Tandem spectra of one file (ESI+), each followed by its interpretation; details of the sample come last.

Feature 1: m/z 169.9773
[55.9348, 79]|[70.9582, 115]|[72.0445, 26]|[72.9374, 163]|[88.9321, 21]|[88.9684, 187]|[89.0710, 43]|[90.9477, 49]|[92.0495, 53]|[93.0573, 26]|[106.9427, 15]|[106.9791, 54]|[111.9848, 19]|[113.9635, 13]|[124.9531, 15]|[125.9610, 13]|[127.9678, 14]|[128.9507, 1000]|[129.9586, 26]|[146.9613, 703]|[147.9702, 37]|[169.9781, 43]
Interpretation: Reads as inorganic or metal-containing ion. (p = 0.80). Observed at 8.2 min.

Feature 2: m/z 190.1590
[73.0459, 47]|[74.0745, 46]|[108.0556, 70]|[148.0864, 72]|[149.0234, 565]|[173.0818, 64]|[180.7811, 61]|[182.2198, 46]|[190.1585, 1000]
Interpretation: Composition C13H20N+; not identified further. A better scan would help confirm this. Observed at 8.3 min.

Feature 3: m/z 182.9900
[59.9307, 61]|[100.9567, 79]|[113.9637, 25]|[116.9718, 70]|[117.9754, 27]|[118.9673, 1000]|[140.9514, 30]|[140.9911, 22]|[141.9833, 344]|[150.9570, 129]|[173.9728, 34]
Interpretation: Reads as inorganic or metal-containing ion. (p = 0.80). Observed at 8.4 min.

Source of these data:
Organism or sample type: Rattus
Mass spectrometer: Q Exactive
Preparation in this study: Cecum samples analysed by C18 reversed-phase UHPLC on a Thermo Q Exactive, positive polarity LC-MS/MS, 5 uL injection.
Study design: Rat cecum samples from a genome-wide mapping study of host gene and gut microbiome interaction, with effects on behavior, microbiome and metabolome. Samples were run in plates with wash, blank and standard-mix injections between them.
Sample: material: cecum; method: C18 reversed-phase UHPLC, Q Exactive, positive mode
Data set: SEED - Rat Cecum
